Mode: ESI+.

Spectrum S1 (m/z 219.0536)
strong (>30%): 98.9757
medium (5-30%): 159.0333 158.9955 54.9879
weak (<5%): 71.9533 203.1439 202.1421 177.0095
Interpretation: Reads as metal adduct ion. (p = 0.60). tR 4.1 min.

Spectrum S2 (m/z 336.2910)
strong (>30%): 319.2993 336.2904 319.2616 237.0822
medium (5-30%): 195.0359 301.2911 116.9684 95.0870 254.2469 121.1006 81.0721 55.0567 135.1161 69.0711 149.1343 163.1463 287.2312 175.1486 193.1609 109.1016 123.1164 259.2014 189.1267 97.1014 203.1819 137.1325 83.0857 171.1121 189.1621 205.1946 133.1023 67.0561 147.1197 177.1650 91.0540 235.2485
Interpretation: Best ion formula, uncertain: C21H38NO2+. The call may need more than this one scan. tR 4.1 min.

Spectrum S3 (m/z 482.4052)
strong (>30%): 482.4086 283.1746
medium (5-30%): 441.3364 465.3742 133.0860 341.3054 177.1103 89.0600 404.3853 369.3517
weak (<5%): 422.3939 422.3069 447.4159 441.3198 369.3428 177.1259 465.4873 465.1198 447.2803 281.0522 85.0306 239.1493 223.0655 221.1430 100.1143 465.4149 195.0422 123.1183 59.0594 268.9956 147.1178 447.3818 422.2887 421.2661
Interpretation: Composition C25H56NO7+; not identified further. This scan alone may not settle the call. tR 4.1 min.

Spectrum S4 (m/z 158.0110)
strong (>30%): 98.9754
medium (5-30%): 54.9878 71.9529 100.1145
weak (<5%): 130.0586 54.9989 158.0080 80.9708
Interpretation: Reads as inorganic or metal-containing ion. (p = 0.80). tR 4.2 min.

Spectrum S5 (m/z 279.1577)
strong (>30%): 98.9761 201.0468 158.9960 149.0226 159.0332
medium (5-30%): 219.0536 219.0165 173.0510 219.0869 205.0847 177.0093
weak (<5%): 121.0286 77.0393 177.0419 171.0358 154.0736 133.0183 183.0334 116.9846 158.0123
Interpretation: Probably not a sample metabolite as such: calcium adduct ion, CaC10H27N2O4+. (p = 0.73). tR 4.2 min.

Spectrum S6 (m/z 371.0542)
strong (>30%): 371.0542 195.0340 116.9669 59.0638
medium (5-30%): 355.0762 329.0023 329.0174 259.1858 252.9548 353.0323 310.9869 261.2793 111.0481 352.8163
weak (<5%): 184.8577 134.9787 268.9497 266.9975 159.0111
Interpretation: Best ion formula, uncertain: C22H11O6+. May be an in-source fragment. tR 4.2 min.

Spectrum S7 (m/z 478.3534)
strong (>30%): 88.0765 [C4H10NO+] 478.3525 [C28H48NO5+ precursor] 443.3309
medium (5-30%): 100.1133 [C6H14N+] 391.3079 126.0210 355.0838
weak (<5%): 128.0201
Interpretation: Best ion formula, uncertain: C28H48NO5+. This scan alone may not settle the call. (p = 0.70). tR 4.2 min.

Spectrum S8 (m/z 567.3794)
strong (>30%): 567.3776 [C29H56N2NaO5S+ precursor] 370.3568
medium (5-30%): 369.3487
weak (<5%): 509.2907 549.3716 [C29H54N2NaO4S+ loss of H2O] 195.0330 [C6H11O5S+] 161.1307 147.1236 176.1508 260.2343 189.1612
Interpretation: C29H56N2NaO5S+; most likely C29H56N2O5S as [M+Na]+. No structure assigned. Likely class: Fatty Acyls. This ion alone may not settle the call. (p = 0.85). tR 4.2 min.

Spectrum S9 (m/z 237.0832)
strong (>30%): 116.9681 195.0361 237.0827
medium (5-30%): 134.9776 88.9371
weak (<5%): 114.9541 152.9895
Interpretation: Probably not a sample metabolite as such: calcium adduct ion, CaC8H21O3S+. (p = 0.93). tR 4.2 min.

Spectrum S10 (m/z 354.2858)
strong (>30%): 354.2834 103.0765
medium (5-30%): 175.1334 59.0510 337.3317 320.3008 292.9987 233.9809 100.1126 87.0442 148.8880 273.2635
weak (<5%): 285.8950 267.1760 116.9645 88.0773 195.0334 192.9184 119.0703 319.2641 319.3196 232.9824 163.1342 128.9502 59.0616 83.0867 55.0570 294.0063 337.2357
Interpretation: Losses from the precursor: H2S to 320.3008. Low-mass fragments fit 119.0703 C5H11O3+, 103.0765 C5H11O2+, 100.1126 C6H14N+, 87.0442 C4H7O2+. tR 4.3 min.

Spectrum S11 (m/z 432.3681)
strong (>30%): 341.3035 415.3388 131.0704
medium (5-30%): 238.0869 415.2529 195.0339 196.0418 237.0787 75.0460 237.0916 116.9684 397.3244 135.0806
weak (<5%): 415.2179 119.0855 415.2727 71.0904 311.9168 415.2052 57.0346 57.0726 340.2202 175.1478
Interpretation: Best ion formula, uncertain: C24H50NO5+. tR 4.3 min.

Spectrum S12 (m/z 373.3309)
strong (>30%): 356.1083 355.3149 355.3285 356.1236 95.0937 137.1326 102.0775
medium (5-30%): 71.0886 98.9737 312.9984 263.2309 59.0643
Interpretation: Best ion formula, uncertain: C22H45O4+. This scan alone may not settle the call. tR 4.3 min.

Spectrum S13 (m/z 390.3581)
strong (>30%): 355.3210 [C22H43O3+ loss of H2O + NH3] 373.3313 [C22H45O4+ loss of NH3] 195.0344 196.0389
medium (5-30%): 116.9679 372.0562 281.2846 [C19H37O+] 117.9734 299.2955 [C19H39O2+ loss of C3H9NO2]
weak (<5%): 196.0893 330.0153 134.9778 81.0723 372.1230 95.0887 109.1020 71.0868 85.1012 57.0730 349.0584
Interpretation: C22H48NO4+; most likely C22H44O4 as [M+NH4]+. No structure assigned. Likely class: Glycerolipids. (p = 0.98). tR 4.3 min.

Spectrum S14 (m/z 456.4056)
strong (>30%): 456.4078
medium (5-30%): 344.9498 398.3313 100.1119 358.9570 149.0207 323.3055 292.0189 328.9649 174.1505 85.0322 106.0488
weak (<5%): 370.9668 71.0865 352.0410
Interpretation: Low-mass fragments fit 106.0488 C3H8NO3+, 100.1119 C6H14N+, 71.0865 C5H11+. tR 4.3 min.

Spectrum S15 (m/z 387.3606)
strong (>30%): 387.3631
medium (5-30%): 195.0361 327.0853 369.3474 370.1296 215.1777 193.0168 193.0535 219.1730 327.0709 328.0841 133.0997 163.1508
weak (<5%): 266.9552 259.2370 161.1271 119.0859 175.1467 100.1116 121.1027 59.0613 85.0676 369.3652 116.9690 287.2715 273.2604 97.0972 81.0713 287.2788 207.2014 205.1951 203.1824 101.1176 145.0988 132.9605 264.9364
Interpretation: Best ion formula, uncertain: C27H47O+. tR 4.3 min.

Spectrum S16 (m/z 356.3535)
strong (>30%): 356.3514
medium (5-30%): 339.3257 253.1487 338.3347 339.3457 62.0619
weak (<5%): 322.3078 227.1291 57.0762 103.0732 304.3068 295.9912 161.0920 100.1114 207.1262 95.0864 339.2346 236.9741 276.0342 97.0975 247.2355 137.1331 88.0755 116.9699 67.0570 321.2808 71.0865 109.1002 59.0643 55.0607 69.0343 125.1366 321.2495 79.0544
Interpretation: Best ion formula, uncertain: C22H46NO2+. tR 4.4 min.

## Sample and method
Organism: Mus musculus
This injection: treatment: control diet; genotype: wild type; method: QTOF positive mode; material: sciatic nerve; time: 36 weeks of age; strain: BL6 (C57BL/6J)
Study: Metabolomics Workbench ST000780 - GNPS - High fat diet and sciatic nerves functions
Tags: Metabolomics Workbench, ST000780, MS analysis
